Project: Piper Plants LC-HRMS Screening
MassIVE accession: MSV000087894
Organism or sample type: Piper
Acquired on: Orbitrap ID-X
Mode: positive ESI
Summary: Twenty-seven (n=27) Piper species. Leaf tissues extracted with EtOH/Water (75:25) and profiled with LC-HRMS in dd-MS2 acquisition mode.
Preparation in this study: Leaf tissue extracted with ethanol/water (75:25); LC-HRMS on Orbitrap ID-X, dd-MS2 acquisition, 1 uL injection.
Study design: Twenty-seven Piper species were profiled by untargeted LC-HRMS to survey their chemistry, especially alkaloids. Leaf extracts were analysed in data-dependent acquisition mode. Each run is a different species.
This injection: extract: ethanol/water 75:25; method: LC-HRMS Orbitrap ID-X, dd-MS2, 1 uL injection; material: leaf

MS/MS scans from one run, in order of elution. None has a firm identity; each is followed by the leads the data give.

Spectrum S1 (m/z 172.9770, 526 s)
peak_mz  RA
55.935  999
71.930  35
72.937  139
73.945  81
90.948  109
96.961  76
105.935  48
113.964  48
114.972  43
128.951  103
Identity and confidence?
Likely inorganic or metal-containing ion.

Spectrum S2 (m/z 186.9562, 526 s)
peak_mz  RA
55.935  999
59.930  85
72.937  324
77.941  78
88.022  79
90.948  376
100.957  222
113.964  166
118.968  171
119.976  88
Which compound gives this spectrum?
Likely inorganic or metal-containing ion.

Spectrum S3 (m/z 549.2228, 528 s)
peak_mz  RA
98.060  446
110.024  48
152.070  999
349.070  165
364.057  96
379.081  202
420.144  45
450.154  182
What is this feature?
By mass alone: 152.070 C8H10NO2+, 98.060 C5H8NO+. Candidate ion formulas, none certain: C30H33N2O8+, score 0.37. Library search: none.

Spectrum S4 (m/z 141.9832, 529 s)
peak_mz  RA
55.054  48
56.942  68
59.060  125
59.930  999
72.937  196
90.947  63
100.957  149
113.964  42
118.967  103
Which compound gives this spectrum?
Likely inorganic or metal-containing ion.

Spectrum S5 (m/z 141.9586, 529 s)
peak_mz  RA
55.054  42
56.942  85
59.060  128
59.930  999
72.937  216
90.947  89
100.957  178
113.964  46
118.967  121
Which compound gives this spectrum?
Likely inorganic or metal-containing ion.

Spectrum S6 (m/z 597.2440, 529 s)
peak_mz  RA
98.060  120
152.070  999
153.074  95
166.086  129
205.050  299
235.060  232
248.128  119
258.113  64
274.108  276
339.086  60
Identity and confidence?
By mass alone: 166.086 C9H12NO2+, 152.070 C8H10NO2+, 98.060 C5H8NO+. Candidate ion formulas, none certain: C31H37N2O10+, score 0.17. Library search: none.

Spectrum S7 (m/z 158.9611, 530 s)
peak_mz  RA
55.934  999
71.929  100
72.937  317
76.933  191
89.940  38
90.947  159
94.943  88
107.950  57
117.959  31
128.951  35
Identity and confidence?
Likely inorganic or metal-containing ion.

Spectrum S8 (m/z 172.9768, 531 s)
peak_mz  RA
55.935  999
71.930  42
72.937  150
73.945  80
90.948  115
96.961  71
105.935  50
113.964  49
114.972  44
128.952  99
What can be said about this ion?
Likely inorganic or metal-containing ion.

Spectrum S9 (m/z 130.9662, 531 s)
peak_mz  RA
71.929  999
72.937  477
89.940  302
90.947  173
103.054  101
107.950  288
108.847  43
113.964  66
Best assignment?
Likely inorganic or metal-containing ion.

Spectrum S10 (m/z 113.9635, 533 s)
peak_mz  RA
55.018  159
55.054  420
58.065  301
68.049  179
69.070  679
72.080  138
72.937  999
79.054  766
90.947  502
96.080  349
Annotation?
No formula scored well. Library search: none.

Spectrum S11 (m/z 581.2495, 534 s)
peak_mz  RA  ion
98.060  95  C5H8NO+
112.076  83  C6H10NO+
166.086  154  C9H12NO2+
190.026  108  C10H6O4+•
205.049  999  C11H9O4+
206.053  764
207.055  375
290.139  719  C16H20NO4+
291.142  902  C13H23O7+
292.145  709  C20H20O2+•
What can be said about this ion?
[M+H]+ of C31H36N2O9; a weak lead is COc1cc2c(cc1C1C(C(=O)N3CCCC3)C(c3cc4c(c(OC)c3OC)OCO4)C1C(=O)N1CCCC1)OCO2 or something close to it. Class: Benzodioxoles. This scan alone may not settle the call.
Chance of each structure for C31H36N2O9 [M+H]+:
COc1cc2c(cc1C1C(C(=O)N3CCCC3)C(c3cc4c(c(OC)c3OC)OCO4)C1C(=O)N1CCCC1)OCO2 (21%)
something else (79%)

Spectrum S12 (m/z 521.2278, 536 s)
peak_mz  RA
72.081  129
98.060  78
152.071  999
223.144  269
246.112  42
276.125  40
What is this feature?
By mass alone: 152.071 C8H10NO2+, 98.060 C5H8NO+, 72.081 C4H10N+. No formula scored well. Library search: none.

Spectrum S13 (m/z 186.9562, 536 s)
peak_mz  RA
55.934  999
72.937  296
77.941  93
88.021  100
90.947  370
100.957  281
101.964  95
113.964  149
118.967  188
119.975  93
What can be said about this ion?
Likely inorganic or metal-containing ion.

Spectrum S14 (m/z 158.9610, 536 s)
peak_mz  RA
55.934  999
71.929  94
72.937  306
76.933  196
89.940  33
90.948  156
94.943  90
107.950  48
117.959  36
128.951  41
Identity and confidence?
Likely inorganic or metal-containing ion.

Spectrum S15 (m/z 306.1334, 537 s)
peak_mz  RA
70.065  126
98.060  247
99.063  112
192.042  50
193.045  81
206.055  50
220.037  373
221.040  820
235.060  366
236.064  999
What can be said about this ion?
Ion formula C16H20NO5+; adduct and structure open. Some main peaks are unassigned, so the spectrum may be mixed.

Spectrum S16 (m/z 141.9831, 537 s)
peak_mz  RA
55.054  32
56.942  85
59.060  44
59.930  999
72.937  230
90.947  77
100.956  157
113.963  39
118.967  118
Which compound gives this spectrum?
Likely inorganic or metal-containing ion.

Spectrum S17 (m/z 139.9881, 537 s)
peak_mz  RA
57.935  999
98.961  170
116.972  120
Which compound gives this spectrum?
Likely inorganic or metal-containing ion.

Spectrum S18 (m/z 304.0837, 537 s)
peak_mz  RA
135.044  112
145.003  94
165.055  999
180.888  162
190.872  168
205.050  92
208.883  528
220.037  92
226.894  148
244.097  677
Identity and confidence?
No formula scored well. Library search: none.

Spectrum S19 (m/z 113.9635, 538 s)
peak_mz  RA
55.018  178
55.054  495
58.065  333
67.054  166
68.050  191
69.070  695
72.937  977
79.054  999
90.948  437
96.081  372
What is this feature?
No formula scored well. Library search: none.

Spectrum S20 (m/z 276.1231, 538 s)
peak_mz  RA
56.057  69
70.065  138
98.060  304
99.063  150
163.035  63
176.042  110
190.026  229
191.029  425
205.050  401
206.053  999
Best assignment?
Ion formula C15H18NO4+; adduct and structure open. Some main peaks are unassigned, so the spectrum may be mixed.

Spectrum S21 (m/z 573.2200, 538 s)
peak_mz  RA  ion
95.086  78  C7H11+
121.050  88
245.127  261  C14H17N2O2+
246.131  306  C9H21NNaO5+
283.084  337  C17H12N2NaO+
284.088  493  C13H16O7+•
285.090  338  C20H13O2+
298.108  895  C17H16NO4+
299.111  999  C12H20NaO7+
300.113  874  C21H16O2+•
What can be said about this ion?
[2M+Na]+ of C15H17NO4; a weak lead is COc1cc2c(cc1C=CC(=O)N1CCCC1)OCO2 or something close to it. This ion alone may not settle the call.

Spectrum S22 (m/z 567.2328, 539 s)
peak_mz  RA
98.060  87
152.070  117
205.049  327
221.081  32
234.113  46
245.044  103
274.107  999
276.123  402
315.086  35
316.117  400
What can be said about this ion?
By mass alone: 152.070 C8H10NO2+, 98.060 C5H8NO+. Candidate ion formulas, none certain: C30H35N2O9+, score 0.14. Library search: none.

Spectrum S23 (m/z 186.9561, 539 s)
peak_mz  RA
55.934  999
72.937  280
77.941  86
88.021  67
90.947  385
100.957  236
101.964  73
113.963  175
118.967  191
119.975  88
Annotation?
Likely inorganic or metal-containing ion.

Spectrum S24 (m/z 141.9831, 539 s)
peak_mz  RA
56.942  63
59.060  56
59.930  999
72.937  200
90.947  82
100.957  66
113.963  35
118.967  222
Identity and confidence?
Likely inorganic or metal-containing ion.

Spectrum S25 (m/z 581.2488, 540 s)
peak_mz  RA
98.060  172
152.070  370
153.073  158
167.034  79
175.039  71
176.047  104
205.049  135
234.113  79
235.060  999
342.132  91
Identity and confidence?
By mass alone: 152.070 C8H10NO2+, 98.060 C5H8NO+. No formula scored well. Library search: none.

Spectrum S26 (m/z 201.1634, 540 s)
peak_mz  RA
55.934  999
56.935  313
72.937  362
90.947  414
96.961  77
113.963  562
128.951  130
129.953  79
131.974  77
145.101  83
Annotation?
Best ion formula, uncertain: C15H21+. Some main peaks are unassigned, so the spectrum may be mixed.

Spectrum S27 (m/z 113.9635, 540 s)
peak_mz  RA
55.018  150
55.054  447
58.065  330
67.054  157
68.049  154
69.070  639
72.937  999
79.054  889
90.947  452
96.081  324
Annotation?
No formula scored well. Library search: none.

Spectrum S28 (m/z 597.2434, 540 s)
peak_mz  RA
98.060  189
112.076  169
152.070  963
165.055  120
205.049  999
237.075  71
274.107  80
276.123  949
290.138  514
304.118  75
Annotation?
By mass alone: 152.070 C8H10NO2+, 112.076 C6H10NO+, 98.060 C5H8NO+. Candidate ion formulas, none certain: C31H37N2O10+, score 0.17. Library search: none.

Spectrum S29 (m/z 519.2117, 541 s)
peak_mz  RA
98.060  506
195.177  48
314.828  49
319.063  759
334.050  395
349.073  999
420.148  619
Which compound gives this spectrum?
Best ion formula, uncertain: C29H31N2O7+. This ion alone may not settle the call.

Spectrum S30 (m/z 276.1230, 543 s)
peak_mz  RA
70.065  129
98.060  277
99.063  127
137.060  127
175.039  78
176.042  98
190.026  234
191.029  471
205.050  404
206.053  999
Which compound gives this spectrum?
Ion formula C15H18NO4+; adduct and structure open. Some main peaks are unassigned, so the spectrum may be mixed.

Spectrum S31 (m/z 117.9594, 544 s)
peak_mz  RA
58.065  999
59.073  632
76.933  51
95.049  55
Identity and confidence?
No formula scored well. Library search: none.

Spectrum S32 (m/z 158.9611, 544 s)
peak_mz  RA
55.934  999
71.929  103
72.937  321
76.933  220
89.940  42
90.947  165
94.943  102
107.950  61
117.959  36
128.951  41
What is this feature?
Likely inorganic or metal-containing ion.

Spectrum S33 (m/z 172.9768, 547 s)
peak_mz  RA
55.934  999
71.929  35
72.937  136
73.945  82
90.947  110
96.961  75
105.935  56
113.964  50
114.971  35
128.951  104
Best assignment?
Likely inorganic or metal-containing ion.

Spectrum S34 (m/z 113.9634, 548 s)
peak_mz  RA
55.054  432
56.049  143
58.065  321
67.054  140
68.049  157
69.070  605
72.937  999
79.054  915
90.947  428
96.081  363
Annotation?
No formula scored well. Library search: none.
